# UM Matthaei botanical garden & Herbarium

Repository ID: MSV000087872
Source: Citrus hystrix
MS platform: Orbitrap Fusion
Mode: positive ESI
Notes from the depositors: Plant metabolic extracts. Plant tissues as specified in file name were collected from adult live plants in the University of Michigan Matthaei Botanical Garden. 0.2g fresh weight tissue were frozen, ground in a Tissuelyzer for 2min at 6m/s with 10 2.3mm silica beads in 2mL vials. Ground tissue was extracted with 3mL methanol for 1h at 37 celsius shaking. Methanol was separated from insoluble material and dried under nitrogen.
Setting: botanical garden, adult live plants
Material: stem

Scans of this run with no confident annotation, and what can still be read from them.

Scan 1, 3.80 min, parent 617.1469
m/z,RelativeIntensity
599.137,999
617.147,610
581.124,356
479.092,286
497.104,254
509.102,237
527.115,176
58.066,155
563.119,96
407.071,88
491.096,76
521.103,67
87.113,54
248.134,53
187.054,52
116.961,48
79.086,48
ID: [M+Na]+ of C27H30O15, probably Vicenin 2, O=c1cc(-c2ccc(O)cc2)oc2c(C3OC(CO)C(O)C(O)C3O)c(O)c(C3OC(CO)C(O)C(O)C3O)c(O)c12. (p = 0.82).
Structure candidates for C27H30O15 [M+Na]+, most likely first: Vicenin 2, O=c1cc(-c2ccc(O)cc2)oc2c(C3OC(CO)C(O)C(O)C3O)c(O)c(C3OC(CO)C(O)C(O)C3O)c(O)c12, p=0.82; O=c1c(-c2ccc(O)cc2)coc2c(C3OC(CO)C(O)C(O)C3O)c(O)c(C3OC(CO)C(O)C(O)C3O)c(O)c12, p=0.04; none of these, p=0.14
Peaks: 491.096 C26H19O10+; 497.104 C23H22NaO11+; 527.115 C24H24NaO12+; 599.137 C27H28NaO14+; 617.147 C27H30NaO15+ (precursor)

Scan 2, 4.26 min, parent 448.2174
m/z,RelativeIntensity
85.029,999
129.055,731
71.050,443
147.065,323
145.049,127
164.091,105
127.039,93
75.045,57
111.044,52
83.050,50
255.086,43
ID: [M+NH4]+ of C20H30O10; a weak lead is CC1OC(OC2C(O)C(CO)OC(OCCc3ccccc3)C2O)C(O)C(O)C1O or something close to it. Class: Organooxygen compounds. (p = 0.52).
Structure candidates for C20H30O10 [M+NH4]+, most likely first: 2-Phenylethyl D-rutinoside, CC1OC(OCC2OC(OCCc3ccccc3)C(O)C(O)C2O)C(O)C(O)C1O, p=0.30; CC1OC(OC2C(O)C(CO)OC(OCCc3ccccc3)C2O)C(O)C(O)C1O, p=0.05; CC1OC(OC2C(OCCc3ccccc3)OC(CO)C(O)C2O)C(O)C(O)C1O, p=0.04; none of these, p=0.61
Peaks: 71.050 C4H7O+; 75.045 C3H7O2+; 83.050 C5H7O+; 85.029 C4H5O2+; 111.044 C6H7O2+; 127.039 C6H7O3+; 129.055 C6H9O3+; 145.049 C6H9O4+; 147.065 C6H11O4+; 164.091 C6H14NO4+; 255.086 C12H15O6+

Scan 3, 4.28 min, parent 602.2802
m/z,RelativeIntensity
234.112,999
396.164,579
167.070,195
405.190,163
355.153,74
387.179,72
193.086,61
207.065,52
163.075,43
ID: The ion is C28H44NO13+. This scan alone may not settle the call. (p = 0.97).
Peaks: 163.075 C10H11O2+; 167.070 C9H11O3+; 193.086 C11H13O3+; 207.065 C11H11O4+; 234.112 C13H16NO3+; 396.164 C19H26NO8+; 405.190 C22H29O7+

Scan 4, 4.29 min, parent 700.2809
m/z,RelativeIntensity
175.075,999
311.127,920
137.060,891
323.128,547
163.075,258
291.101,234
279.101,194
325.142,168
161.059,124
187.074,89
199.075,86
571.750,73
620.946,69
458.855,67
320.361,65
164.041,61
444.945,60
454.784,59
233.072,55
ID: [M+NH4]+ of C32H42O16; a weak lead is COc1cc(C2Oc3c(OC)cc(C=CCOC4OC(CO)C(O)C(O)C4O)cc3C2CO)ccc1OC1OC(CO)C(O)C(O)C1O or something close to it. (p = 0.52).
Peaks: 137.060 C8H9O2+; 161.059 C10H9O2+; 163.075 C10H11O2+; 175.075 C11H11O2+; 187.074 C12H11O2+; 199.075 C13H11O2+; 279.101 C18H15O3+; 291.101 C19H15O3+; 311.127 C19H19O4+; 323.128 C20H19O4+

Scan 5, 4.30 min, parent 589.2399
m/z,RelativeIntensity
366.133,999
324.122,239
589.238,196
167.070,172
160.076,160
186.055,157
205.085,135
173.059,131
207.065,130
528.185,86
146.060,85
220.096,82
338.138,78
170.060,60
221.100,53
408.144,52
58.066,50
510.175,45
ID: C29H37N2O11+; most likely C29H36N2O11 as [M+H]+. No structure assigned. This scan alone may not settle the call. (p = 0.82).
Peaks: 58.066 C3H8N+; 146.060 C9H8NO+; 160.076 C10H10NO+; 167.070 C9H11O3+; 170.060 C11H8NO+; 173.059 C11H9O2+; 186.055 C11H8NO2+; 205.085 C12H13O3+; 207.065 C11H11O4+; 220.096 C12H14NO3+; 324.122 C19H18NO4+; 338.138 C20H20NO4+; 366.133 C21H20NO5+; 408.144 C23H22NO6+; 510.175 C27H28NO9+; 528.185 C27H30NO10+; 589.238 C29H37N2O11+ (precursor)

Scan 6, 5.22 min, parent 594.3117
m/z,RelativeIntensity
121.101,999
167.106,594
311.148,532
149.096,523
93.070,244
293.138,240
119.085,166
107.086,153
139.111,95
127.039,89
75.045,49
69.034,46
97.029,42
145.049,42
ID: Best ion formula, uncertain: C27H48NO13+. (p = 0.51).
Peaks: 69.034 C4H5O+; 75.045 C3H7O2+; 93.070 C7H9+; 97.029 C5H5O2+; 107.086 C8H11+; 119.085 C9H11+; 121.101 C9H13+; 127.039 C6H7O3+; 139.111 C9H15O+; 145.049 C6H9O4+; 149.096 C10H13O+; 167.106 C10H15O2+; 293.138 C16H21O5+; 311.148 C16H23O6+

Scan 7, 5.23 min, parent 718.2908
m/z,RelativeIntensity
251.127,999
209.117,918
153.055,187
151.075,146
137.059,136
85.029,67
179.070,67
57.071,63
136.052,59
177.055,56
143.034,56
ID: C32H48NO17+; most likely C32H44O17 as [M+NH4]+. No structure assigned. (p = 0.86).
Peaks: 57.071 C4H9+; 85.029 C4H5O2+; 137.059 C8H9O2+; 143.034 C6H7O4+; 151.075 C9H11O2+; 153.055 C8H9O3+; 177.055 C10H9O3+; 179.070 C10H11O3+; 209.117 C12H17O3+; 251.127 C14H19O4+

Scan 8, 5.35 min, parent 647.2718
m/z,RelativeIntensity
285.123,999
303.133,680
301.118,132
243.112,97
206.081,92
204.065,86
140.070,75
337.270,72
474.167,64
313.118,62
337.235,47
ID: By mass alone: 140.070 C7H10NO2+. Tentative formulas, best first: C37H40N2NaO7+ (78% of fragment height). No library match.
